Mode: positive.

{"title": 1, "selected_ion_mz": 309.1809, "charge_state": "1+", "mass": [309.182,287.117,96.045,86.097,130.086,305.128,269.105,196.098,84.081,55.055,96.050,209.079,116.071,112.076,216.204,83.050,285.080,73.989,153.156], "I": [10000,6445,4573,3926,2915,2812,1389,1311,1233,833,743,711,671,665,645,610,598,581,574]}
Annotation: Ion formula probably C16H25N2O4+. This scan alone may not settle the call. tR 2.7 min.
Peaks: 55.055 C4H7+ | 83.050 C5H7O+ | 84.081 C5H10N+ | 86.097 C5H12N+ | 96.045 C5H6NO+ | 112.076 C6H10NO+ | 116.071 C5H10NO2+ | 130.086 C6H12NO2+ | 196.098 C10H14NO3+ | 309.182 precursor

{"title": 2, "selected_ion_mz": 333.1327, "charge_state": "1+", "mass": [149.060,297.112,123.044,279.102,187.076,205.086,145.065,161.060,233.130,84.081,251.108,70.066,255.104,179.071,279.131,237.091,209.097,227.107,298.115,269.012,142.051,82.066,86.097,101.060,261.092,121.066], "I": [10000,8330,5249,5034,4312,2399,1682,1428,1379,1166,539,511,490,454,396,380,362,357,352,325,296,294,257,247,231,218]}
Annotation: Mass differences fit 2 H2O to 297.112, 3 H2O to 279.102, C6H10O4 to 187.076. Fragments with one fitting formula: 84.081 C5H10N+, 70.066 C4H8N+. tR 2.7 min.

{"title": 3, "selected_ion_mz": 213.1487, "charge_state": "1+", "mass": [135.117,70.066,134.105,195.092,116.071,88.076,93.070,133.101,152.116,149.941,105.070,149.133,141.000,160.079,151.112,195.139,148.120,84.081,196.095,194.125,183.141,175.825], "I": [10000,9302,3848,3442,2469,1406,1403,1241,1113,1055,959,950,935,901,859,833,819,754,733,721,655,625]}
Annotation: Fragments with one fitting formula: 151.112 C10H15O+, 149.133 C11H17+, 135.117 C10H15+, 93.070 C7H9+. tR 2.7 min.

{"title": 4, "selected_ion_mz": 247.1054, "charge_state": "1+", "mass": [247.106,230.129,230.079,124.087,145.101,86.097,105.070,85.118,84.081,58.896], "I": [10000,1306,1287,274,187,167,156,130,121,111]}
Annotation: Ion formula probably C11H16N2NaO3+. This ion alone may not settle the call. tR 2.7 min.

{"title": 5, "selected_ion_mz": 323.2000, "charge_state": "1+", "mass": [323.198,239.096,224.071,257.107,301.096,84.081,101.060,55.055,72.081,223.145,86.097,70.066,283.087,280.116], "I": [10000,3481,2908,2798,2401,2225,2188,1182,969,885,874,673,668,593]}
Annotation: Fragments with one fitting formula: 101.060 C5H9O2+, 86.097 C5H12N+, 84.081 C5H10N+, 72.081 C4H10N+, 70.066 C4H8N+, 55.055 C4H7+. Often a marker: 86.097 (leucine or isoleucine immonium), 84.081 (lysine or pipecolate immonium), 70.066 (proline immonium); isomers are possible. tR 2.7 min.

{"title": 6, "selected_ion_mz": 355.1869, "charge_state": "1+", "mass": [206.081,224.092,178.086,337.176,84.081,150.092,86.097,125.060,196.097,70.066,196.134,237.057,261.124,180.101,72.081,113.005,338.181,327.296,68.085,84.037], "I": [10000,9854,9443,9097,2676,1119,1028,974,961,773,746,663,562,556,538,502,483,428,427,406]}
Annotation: Ion formula probably C17H27N2O6+. tR 2.8 min.
Peaks: 70.066 C4H8N+ | 72.081 C4H10N+ | 84.081 C5H10N+ | 86.097 C5H12N+ | 125.060 C7H9O2+ | 150.092 C9H12NO+ | 178.086 C10H12NO2+ | 180.101 C10H14NO2+ | 196.097 C10H14NO3+ | 196.134 C11H18NO2+ | 206.081 C11H12NO3+ | 224.092 C11H14NO4+ | 261.124 C14H17N2O3+ (C3H10O3 lost) | 337.176 C17H25N2O5+ (H2O lost)

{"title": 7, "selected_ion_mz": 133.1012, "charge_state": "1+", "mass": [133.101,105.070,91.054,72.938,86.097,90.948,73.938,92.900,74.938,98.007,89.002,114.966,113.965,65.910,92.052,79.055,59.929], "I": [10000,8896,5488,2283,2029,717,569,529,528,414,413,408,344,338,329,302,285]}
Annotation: Mass differences fit C2H4 to 105.070, C3H6 to 91.054. Fragments with one fitting formula: 105.070 C8H9+, 91.054 C7H7+. Often a marker: 91.054 (benzyl or tropylium); isomers are possible. tR 2.8 min.

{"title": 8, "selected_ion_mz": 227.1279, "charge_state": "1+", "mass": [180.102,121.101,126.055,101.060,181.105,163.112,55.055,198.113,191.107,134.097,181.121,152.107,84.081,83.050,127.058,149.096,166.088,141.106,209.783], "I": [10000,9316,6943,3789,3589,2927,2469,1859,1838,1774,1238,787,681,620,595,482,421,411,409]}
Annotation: Composition C12H19O4+; not identified further. This ion alone may not settle the call. tR 2.7 min.

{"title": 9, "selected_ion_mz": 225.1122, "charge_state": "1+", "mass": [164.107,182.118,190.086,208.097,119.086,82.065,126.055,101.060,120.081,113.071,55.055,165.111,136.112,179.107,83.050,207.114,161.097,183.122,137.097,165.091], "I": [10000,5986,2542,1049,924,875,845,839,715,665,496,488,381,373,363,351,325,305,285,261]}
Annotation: Ion formula probably C12H17O4+. This ion alone may not settle the call. Much of the strong signal is not assigned to this ion. tR 2.7 min.

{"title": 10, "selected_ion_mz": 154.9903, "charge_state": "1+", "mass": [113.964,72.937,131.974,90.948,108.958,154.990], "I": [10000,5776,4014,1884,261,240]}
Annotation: Likely inorganic or metal-containing ion. tR 2.8 min.

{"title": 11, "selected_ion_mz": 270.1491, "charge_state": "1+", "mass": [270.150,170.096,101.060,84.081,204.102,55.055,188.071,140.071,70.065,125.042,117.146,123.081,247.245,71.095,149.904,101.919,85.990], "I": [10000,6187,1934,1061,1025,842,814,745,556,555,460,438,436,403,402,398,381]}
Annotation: Ion formula probably C17H20NO2+. tR 2.8 min.
Peaks: 55.055 C4H7+ | 70.065 C4H8N+ | 84.081 C5H10N+ | 101.060 C5H9O2+ | 123.081 C8H11O+ | 140.071 C7H10NO2+ | 170.096 C12H12N+ | 188.071 C11H10NO2+ (C6H10 lost) | 204.102 C12H14NO2+ (C5H6 lost) | 270.150 precursor

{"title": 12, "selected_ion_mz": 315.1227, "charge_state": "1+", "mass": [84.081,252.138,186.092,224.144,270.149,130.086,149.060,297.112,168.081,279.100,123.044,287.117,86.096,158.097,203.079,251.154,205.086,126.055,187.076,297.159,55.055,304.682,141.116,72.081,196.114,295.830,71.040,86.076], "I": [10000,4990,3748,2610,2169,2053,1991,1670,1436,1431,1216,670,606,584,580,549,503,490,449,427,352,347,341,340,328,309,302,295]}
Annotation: Mass differences fit H2O to 297.112. Fragments with one fitting formula: 158.097 C11H12N+, 86.096 C5H12N+, 84.081 C5H10N+. Often a marker: 84.081 (lysine or pipecolate immonium); isomers are possible. tR 2.7 min.

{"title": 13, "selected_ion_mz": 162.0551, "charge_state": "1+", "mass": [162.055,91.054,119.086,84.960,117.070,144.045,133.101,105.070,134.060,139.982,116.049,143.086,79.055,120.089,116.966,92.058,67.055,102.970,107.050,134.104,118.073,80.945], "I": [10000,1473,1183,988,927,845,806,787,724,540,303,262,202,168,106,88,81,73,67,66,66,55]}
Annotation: C9H8NO2+; most likely C9H7NO2 as [M+H]+. No structure assigned. tR 2.8 min.

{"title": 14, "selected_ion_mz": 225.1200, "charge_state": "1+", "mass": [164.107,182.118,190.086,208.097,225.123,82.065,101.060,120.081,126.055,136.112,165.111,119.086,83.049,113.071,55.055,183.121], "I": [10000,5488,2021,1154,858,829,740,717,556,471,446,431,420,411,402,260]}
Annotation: Fragments with one fitting formula: 101.060 C5H9O2+, 82.065 C5H8N+. tR 2.7 min.

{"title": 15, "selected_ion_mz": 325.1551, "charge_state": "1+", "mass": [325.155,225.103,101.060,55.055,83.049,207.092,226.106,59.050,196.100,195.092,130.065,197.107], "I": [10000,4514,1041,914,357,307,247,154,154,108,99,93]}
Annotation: Ranked ion formulas (unconfirmed): C19H21N2O3+ (94% of fragment height). Top candidate: [M+H]+ of C19H20N2O3. Assuming C19H21N2O3+: peaks explained: 225.103 C14H13N2O+, 207.092 C14H11N2+, 101.060 C5H9O2+, 83.049 C5H7O+, 55.055 C4H7+. tR 2.7 min.

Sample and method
Species: Rattus norvegicus
Acquired on: Q Exactive
Preparation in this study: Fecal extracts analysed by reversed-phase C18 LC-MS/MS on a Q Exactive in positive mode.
This injection: material: feces; treatment: control diet
Dataset: ONR Primary - Rat - fecal
